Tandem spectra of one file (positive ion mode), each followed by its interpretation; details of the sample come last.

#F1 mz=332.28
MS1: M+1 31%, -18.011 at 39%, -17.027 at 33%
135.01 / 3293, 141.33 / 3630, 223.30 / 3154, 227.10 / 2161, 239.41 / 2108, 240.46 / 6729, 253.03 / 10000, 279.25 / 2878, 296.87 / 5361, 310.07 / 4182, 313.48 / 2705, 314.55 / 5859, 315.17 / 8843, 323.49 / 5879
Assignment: Best ion formula, uncertain: C18H38NO4+. This spectrum alone may not be enough to confirm it. Eluted at 81.7 min. Energy setting: 35.

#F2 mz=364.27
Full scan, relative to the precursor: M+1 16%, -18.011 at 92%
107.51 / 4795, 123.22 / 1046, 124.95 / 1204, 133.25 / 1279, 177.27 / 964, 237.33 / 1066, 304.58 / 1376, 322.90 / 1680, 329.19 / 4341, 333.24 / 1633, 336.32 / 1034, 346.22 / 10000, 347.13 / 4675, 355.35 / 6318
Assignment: Best ion formula, uncertain: C18H38NO6+. This spectrum alone may not be enough to confirm it. Eluted at 81.8 min. Energy setting: 35.

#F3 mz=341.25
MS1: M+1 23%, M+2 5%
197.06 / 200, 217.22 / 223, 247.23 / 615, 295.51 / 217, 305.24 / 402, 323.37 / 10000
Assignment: Best ion formula, uncertain: C23H33O2+. This spectrum alone may not be enough to confirm it. Eluted at 81.9 min. Energy setting: 35.

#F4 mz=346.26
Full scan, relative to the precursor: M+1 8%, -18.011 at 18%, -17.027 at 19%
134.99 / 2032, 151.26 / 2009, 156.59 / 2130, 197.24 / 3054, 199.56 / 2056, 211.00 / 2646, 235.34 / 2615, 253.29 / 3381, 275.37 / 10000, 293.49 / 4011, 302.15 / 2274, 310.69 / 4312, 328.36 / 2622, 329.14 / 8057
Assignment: Best ion formula, uncertain: C18H36NO5+. This spectrum alone may not be enough to confirm it. Eluted at 82.0 min. Energy setting: 35.

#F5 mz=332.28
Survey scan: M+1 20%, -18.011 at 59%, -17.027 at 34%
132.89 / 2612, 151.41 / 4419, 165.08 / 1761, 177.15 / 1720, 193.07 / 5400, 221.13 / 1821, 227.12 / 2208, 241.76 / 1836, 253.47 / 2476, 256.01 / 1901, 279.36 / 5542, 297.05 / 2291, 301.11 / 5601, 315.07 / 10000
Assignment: Best ion formula, uncertain: C18H38NO4+. This spectrum alone may not be enough to confirm it. Eluted at 82.2 min. Energy setting: 35.

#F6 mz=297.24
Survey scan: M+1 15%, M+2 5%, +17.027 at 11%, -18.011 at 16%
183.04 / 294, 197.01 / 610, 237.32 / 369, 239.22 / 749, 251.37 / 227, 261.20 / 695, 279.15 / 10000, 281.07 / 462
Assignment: Best ion formula, uncertain: C18H33O3+. This spectrum alone may not be enough to confirm it. Eluted at 82.6 min. Energy setting: 35.

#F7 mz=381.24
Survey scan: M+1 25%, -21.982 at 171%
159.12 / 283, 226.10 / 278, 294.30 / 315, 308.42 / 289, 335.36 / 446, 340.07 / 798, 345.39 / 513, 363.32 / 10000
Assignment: Best ion formula, uncertain: C25H33O3+. This spectrum alone may not be enough to confirm it. Eluted at 82.6 min. Energy setting: 35.

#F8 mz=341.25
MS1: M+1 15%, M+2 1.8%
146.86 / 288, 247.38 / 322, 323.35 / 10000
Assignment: Best ion formula, uncertain: C23H33O2+. This spectrum alone may not be enough to confirm it. Eluted at 82.7 min. Energy setting: 35.

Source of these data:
Mass spectrometer: LTQ-FT (Thermo Fisher Scientific)
Sample: blank or medium control
Project: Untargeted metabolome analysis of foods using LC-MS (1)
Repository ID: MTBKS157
